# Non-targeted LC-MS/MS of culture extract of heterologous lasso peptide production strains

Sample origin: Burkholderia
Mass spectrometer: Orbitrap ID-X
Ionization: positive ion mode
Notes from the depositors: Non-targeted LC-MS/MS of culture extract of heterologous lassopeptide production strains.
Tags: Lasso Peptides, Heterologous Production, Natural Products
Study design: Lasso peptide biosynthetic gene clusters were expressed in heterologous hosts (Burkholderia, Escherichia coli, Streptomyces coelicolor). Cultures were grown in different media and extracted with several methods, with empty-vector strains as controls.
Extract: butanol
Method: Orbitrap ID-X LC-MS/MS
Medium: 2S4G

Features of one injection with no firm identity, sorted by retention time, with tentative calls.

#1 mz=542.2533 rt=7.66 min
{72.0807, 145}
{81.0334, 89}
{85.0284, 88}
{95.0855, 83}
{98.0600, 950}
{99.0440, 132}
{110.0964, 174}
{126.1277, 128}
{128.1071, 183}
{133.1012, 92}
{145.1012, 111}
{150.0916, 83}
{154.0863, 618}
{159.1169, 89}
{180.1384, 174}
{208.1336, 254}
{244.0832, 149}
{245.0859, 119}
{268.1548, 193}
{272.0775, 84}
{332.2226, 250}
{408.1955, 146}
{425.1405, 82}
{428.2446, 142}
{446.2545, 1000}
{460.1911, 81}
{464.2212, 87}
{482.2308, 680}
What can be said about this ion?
Likely formula C27H40ClNO8 ([M+H]+, ion C27H41ClNO8+). Estimated probability 0.74.
Assigned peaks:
482.2308 C25H37ClNO6+ loss of C2H4O2
464.2212 C25H35ClNO5+ loss of C2H6O3
446.2545 C25H36NO6+ loss of C2H5ClO2
428.2446 C25H34NO5+ loss of C2H7ClO3
408.1955 C22H31ClNO4+ loss of C5H10O4
332.2226 C20H30NO3+
272.0775 C11H14NO7+
268.1548 C14H22NO4+
208.1336 C12H18NO2+
180.1384 C11H18NO+
159.1169 C12H15+
154.0863 C8H12NO2+
150.0916 C9H12NO+
145.1012 C11H13+
133.1012 C10H13+
128.1071 C7H14NO+
126.1277 C8H16N+
110.0964 C7H12N+
99.0440 C5H7O2+
98.0600 C5H8NO+
95.0855 C7H11+
85.0284 C4H5O2+
81.0334 C5H5O+
72.0807 C4H10N+

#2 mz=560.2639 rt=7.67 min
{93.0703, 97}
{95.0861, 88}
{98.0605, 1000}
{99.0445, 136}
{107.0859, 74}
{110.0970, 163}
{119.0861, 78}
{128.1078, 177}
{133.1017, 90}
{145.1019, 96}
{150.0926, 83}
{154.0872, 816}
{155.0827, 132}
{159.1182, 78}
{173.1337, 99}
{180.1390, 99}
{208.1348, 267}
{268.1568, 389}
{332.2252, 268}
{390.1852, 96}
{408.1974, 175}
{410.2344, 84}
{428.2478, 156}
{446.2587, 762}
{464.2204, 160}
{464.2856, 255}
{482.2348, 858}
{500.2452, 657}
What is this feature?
Tentative composition C27H43ClNO9+. This ion alone may not settle the call.

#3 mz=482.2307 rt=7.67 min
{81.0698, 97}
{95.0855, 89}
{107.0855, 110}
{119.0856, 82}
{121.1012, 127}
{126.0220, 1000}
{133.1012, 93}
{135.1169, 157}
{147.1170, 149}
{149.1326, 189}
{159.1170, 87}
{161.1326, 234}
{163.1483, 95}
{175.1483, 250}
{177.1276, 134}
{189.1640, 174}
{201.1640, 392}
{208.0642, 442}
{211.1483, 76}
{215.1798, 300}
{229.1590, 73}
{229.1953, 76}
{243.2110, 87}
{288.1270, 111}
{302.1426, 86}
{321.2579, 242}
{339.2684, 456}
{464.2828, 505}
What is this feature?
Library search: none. Formula: undetermined. Low-mass fragments fit 163.1483 C12H19+, 161.1326 C12H17+, 159.1170 C12H15+, 149.1326 C11H17+, 147.1170 C11H15+, 135.1169 C10H15+, 133.1012 C10H13+, 121.1012 C9H13+, 119.0856 C9H11+, 107.0855 C8H11+, 95.0855 C7H11+, 81.0698 C6H9+.

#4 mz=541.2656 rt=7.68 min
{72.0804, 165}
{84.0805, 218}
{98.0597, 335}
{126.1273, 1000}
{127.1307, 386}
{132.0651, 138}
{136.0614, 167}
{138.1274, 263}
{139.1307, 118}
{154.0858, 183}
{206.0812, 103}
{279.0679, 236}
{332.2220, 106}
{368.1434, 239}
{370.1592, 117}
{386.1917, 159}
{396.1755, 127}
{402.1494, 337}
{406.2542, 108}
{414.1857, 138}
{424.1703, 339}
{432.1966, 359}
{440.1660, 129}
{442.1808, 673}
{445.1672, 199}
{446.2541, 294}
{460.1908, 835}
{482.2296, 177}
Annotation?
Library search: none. Formula: undetermined. Low-mass fragments fit 138.1274 C9H16N+, 132.0651 C5H10NO3+, 126.1273 C8H16N+, 84.0805 C5H10N+, 72.0804 C4H10N+.

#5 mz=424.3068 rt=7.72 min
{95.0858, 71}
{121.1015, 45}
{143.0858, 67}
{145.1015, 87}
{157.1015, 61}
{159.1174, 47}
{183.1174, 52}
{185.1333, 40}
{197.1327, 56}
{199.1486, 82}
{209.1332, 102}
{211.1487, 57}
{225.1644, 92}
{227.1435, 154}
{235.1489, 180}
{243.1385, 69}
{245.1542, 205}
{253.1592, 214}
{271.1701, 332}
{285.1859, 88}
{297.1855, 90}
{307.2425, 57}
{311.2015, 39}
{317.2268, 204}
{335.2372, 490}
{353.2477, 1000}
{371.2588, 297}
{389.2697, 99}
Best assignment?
Likely 7-Ketodeoxycholic acid, CC(CCC(=O)O)C1CCC2C3C(=O)CC4CC(O)CCC4(C)C3CC(O)C12C or a close isomer (C24H38O5, [M+NH4]+). Likely class: Steroids and steroid derivatives. Estimated probability 0.87.
Assigned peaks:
389.2697 C24H37O4+ loss of H2O + NH3
371.2588 C24H35O3+ loss of 2 H2O + NH3
353.2477 C24H33O2+ loss of H9NO3
335.2372 C24H31O+ loss of H11NO4
307.2425 C23H31+ loss of CH11NO5
227.1435 C16H19O+ loss of C8H23NO4
225.1644 C17H21+ loss of C7H21NO5
211.1487 C16H19+
209.1332 C16H17+
199.1486 C15H19+
197.1327 C15H17+
185.1333 C14H17+
183.1174 C14H15+
159.1174 C12H15+
157.1015 C12H13+
145.1015 C11H13+
143.0858 C11H11+
121.1015 C9H13+
95.0858 C7H11+
Chance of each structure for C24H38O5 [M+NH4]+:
7-Ketodeoxycholic acid, CC(CCC(=O)O)C1CCC2C3C(=O)CC4CC(O)CCC4(C)C3CC(O)C12C: 0.44
something else: 0.56

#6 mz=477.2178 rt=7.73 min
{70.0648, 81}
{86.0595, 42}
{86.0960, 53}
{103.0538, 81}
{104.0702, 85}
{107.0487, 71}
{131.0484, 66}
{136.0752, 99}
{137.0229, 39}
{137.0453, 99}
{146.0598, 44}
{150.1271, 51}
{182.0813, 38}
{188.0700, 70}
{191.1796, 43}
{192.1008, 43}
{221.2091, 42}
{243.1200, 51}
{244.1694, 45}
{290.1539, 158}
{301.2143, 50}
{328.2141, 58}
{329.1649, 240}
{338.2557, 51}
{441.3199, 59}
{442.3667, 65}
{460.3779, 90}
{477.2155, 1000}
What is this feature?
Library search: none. Formula: undetermined. Low-mass fragments fit 104.0702 C4H10NO2+, 103.0538 C8H7+, 86.0960 C5H12N+, 86.0595 C4H8NO+, 70.0648 C4H8N+.

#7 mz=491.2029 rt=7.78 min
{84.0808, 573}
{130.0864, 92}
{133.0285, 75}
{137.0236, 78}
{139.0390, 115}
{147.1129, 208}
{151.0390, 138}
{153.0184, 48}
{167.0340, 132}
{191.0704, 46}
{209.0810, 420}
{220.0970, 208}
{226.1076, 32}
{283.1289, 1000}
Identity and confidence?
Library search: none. Tentative formulas, best first: C24H31N2O9+ (100% of fragment height). Low-mass fragments fit 147.1129 C6H15N2O2+, 139.0390 C7H7O3+, 130.0864 C6H12NO2+, 84.0808 C5H10N+.

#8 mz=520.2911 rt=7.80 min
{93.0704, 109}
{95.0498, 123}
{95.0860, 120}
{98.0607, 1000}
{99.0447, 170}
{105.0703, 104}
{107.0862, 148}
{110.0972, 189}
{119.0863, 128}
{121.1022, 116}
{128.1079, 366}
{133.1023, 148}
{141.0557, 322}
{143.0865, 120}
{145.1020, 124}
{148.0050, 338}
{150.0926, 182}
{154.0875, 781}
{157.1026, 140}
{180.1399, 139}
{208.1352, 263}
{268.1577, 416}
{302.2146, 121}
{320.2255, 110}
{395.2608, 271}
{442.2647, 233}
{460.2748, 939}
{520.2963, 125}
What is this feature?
Ion formula C28H42NO8+; adduct and structure open. This scan alone may not settle the call.

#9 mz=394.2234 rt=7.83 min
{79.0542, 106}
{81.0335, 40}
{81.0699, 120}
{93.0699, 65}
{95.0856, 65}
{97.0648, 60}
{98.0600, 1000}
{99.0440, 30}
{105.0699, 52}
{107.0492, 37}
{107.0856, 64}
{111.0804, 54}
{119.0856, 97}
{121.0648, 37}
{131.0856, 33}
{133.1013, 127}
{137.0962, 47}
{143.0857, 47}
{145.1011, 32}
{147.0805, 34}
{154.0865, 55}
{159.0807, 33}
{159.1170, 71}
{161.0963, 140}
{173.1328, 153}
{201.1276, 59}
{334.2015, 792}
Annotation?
[M+H]+ of C21H31NO6, probably Spliceostatin G, CC(=O)OC(C)C=CC(=O)NC1CC(C)C(CC=C(C)C=CC(=O)O)OC1C. Estimated probability 0.72.
Assigned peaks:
334.2015 C19H28NO4+ loss of C2H4O2
201.1276 C14H17O+ loss of C7H15NO5
173.1328 C13H17+
161.0963 C11H13O+
159.1170 C12H15+
154.0865 C8H12NO2+
143.0857 C11H11+
137.0962 C9H13O+
133.1013 C10H13+
119.0856 C9H11+
111.0804 C7H11O+
107.0856 C8H11+
105.0699 C8H9+
98.0600 C5H8NO+
97.0648 C6H9O+
95.0856 C7H11+
93.0699 C7H9+
81.0699 C6H9+
81.0335 C5H5O+
79.0542 C6H7+
Chance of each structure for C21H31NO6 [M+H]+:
Spliceostatin G, CC(=O)OC(C)C=CC(=O)NC1CC(C)C(CC=C(C)C=CC(=O)O)OC1C: 0.72
something else: 0.28

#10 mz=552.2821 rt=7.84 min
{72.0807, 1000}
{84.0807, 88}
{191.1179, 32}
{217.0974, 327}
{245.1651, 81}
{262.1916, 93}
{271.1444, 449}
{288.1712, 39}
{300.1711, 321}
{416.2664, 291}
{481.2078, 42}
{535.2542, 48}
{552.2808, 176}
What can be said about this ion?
Likely formula C29H37N5O6 ([M+H]+, ion C29H38N5O6+). Estimated probability 0.78.
Assigned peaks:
552.2808 C29H38N5O6+ (precursor)
535.2542 C29H35N4O6+ loss of NH3
481.2078 C25H29N4O6+ loss of C4H9N
416.2664 C22H34N5O3+ loss of C7H4O3
300.1711 C17H22N3O2+
271.1444 C16H19N2O2+
262.1916 C15H24N3O+
245.1651 C15H21N2O+
217.0974 C12H13N2O2+
84.0807 C5H10N+
72.0807 C4H10N+

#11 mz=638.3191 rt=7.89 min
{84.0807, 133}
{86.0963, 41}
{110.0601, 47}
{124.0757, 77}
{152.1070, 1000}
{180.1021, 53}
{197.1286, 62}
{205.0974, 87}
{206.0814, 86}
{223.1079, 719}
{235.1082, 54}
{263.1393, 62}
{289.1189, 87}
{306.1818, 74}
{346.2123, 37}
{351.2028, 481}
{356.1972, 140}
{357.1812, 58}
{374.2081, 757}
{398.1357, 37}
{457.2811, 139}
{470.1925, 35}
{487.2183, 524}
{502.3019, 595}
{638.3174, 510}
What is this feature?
Likely formula C33H43N5O8 ([M+H]+, ion C33H44N5O8+). Estimated probability 0.83.
Assigned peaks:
638.3174 C33H44N5O8+ (precursor)
502.3019 C26H40N5O5+ loss of C7H4O3
487.2183 C24H31N4O7+ loss of C9H13NO
374.2081 C20H28N3O4+
357.1812 C20H25N2O4+
356.1972 C20H26N3O3+
306.1818 C16H24N3O3+
289.1189 C15H17N2O4+
263.1393 C14H19N2O3+
235.1082 C12H15N2O3+
223.1079 C11H15N2O3+
206.0814 C11H12NO3+
205.0974 C11H13N2O2+
197.1286 C10H17N2O2+
180.1021 C10H14NO2+
152.1070 C9H14NO+
124.0757 C7H10NO+
110.0601 C6H8NO+
86.0963 C5H12N+
84.0807 C5H10N+

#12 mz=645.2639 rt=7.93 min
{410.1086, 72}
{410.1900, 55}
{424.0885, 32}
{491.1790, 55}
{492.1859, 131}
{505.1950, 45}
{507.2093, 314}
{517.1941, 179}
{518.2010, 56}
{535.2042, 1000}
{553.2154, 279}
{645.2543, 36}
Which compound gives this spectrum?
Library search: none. Tentative formulas, best first: C30H42N2NaO12+ (98% of fragment height).

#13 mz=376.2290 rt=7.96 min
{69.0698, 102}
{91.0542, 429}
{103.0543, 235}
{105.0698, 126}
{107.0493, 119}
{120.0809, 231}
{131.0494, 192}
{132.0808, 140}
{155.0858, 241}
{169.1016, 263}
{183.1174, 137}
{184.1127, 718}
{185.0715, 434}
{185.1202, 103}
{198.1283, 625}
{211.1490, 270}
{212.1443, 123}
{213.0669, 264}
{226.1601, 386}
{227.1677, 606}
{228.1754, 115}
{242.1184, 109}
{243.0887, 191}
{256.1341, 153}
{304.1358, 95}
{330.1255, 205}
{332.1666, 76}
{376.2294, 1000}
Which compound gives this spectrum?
Likely formula C25H29NO2 ([M+H]+, ion C25H30NO2+). Estimated probability 0.78.
Assigned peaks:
376.2294 C25H30NO2+ (precursor)
256.1341 C16H18NO2+ loss of C9H12
242.1184 C15H16NO2+ loss of C10H14
228.1754 C16H22N+ loss of C9H8O2
227.1677 C16H21N+•
226.1601 C16H20N+ loss of C9H10O2
212.1443 C15H18N+ loss of C10H12O2
211.1490 C16H19+ loss of C9H11NO2
198.1283 C14H16N+ loss of C11H14O2
185.1202 C13H15N+•
184.1127 C13H14N+ loss of C12H16O2
183.1174 C14H15+ loss of C11H15NO2
169.1016 C13H13+
155.0858 C12H11+
132.0808 C9H10N+
131.0494 C9H7O+
120.0809 C8H10N+
107.0493 C7H7O+
105.0698 C8H9+
103.0543 C8H7+
91.0542 C7H7+
69.0698 C5H9+

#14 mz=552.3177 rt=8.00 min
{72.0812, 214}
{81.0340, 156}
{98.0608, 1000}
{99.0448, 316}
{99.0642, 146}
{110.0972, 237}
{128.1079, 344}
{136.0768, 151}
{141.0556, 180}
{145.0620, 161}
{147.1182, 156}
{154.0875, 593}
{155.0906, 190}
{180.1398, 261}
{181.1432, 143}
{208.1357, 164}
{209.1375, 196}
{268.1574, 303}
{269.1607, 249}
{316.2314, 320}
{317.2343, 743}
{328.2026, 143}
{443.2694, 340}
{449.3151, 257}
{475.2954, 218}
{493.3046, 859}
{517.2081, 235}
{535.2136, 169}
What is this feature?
Likely formula C29H45NO9 ([M+H]+, ion C29H46NO9+). Estimated probability 0.77.
Assigned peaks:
493.3046 C27H43NO7+•
449.3151 C26H43NO5+•
328.2026 C21H28O3+•
317.2343 C20H31NO2+•
269.1607 C11H25O7+
209.1375 C9H21O5+
141.0556 C7H9O3+
136.0768 C8H10NO+
128.1079 C7H14NO+
110.0972 C7H12N+
99.0448 C5H7O2+
98.0608 C5H8NO+
81.0340 C5H5O+
72.0812 C4H10N+

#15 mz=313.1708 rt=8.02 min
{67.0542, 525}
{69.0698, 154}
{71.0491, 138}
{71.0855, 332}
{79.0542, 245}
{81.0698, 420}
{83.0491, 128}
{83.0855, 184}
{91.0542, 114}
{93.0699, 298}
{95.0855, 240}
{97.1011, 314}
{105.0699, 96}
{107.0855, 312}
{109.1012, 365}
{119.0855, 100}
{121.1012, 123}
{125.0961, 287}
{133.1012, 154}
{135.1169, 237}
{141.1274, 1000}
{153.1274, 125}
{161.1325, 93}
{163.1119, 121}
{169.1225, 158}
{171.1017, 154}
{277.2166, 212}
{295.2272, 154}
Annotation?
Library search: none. Formula: undetermined. Low-mass fragments fit 161.1325 C12H17+, 135.1169 C10H15+, 133.1012 C10H13+, 121.1012 C9H13+, 119.0855 C9H11+, 109.1012 C8H13+, 107.0855 C8H11+, 105.0699 C8H9+, 97.1011 C7H13+, 95.0855 C7H11+, 93.0699 C7H9+, 91.0542 C7H7+, 83.0855 C6H11+, 83.0491 C5H7O+, 81.0698 C6H9+, 79.0542 C6H7+, 71.0855 C5H11+, 71.0491 C4H7O+, 69.0698 C5H9+, 67.0542 C5H7+.

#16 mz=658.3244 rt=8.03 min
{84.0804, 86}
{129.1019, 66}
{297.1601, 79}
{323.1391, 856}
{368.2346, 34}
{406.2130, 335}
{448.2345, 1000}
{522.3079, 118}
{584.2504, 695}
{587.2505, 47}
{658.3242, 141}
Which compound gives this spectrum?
Tentative composition C36H44N5O7+. Estimated probability 0.51.
Assigned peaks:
658.3242 C36H44N5O7+ (precursor)
587.2505 C32H35N4O7+ loss of C4H9N
584.2504 C32H34N5O6+ loss of C4H10O
522.3079 C29H40N5O4+ loss of C7H4O3
406.2130 C24H28N3O3+
323.1391 C19H19N2O3+
297.1601 C18H21N2O2+
129.1019 C6H13N2O+
84.0804 C5H10N+

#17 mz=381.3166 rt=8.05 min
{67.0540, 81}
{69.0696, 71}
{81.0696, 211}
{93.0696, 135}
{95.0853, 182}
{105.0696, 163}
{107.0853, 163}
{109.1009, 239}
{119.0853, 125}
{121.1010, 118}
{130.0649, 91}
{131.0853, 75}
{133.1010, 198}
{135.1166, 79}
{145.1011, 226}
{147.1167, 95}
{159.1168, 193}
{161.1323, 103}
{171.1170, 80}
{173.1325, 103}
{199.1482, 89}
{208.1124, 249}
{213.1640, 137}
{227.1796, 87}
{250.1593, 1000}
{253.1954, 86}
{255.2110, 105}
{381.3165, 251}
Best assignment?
Ion formula C27H41O+; adduct and structure open. Estimated probability 1.00.
Assigned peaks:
381.3165 C27H41O+ (precursor)
255.2110 C19H27+ loss of C8H14O
253.1954 C19H25+ loss of C8H16O
227.1796 C17H23+ loss of C10H18O
213.1640 C16H21+ loss of C11H20O
199.1482 C15H19+ loss of C12H22O
173.1325 C13H17+
171.1170 C13H15+
161.1323 C12H17+
159.1168 C12H15+
147.1167 C11H15+
145.1011 C11H13+
135.1166 C10H15+
133.1010 C10H13+
131.0853 C10H11+
121.1010 C9H13+
119.0853 C9H11+
109.1009 C8H13+
107.0853 C8H11+
105.0696 C8H9+
95.0853 C7H11+
93.0696 C7H9+
81.0696 C6H9+
69.0696 C5H9+
67.0540 C5H7+

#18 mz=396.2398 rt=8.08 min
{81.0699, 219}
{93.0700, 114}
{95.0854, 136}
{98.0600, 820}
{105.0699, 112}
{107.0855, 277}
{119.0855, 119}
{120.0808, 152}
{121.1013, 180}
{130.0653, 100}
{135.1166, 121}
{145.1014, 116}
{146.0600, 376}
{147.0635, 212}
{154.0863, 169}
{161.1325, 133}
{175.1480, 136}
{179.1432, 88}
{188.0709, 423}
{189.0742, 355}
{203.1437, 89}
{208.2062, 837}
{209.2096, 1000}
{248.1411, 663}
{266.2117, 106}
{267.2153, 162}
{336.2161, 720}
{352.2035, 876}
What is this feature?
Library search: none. Formula: undetermined. Low-mass fragments fit 161.1325 C12H17+, 154.0863 C8H12NO2+, 145.1014 C11H13+, 135.1166 C10H15+, 130.0653 C9H8N+, 121.1013 C9H13+, 120.0808 C8H10N+, 119.0855 C9H11+, 107.0855 C8H11+, 105.0699 C8H9+, 98.0600 C5H8NO+, 95.0854 C7H11+, 93.0700 C7H9+, 81.0699 C6H9+.

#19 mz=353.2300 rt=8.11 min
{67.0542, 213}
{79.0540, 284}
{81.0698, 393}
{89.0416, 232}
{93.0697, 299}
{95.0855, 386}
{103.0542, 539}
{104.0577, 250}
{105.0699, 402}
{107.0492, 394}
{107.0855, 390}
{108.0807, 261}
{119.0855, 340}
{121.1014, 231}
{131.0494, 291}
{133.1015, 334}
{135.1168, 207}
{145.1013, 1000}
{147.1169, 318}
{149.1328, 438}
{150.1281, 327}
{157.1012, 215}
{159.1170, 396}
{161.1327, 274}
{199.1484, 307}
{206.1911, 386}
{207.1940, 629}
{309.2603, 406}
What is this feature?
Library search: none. Formula: undetermined. Low-mass fragments fit 161.1327 C12H17+, 159.1170 C12H15+, 157.1012 C12H13+, 150.1281 C10H16N+, 149.1328 C11H17+, 147.1169 C11H15+, 145.1013 C11H13+, 135.1168 C10H15+, 133.1015 C10H13+, 121.1014 C9H13+, 119.0855 C9H11+, 108.0807 C7H10N+, 107.0855 C8H11+, 107.0492 C7H7O+, 105.0699 C8H9+, 103.0542 C8H7+, 95.0855 C7H11+, 93.0697 C7H9+, 81.0698 C6H9+, 79.0540 C6H7+, 67.0542 C5H7+.
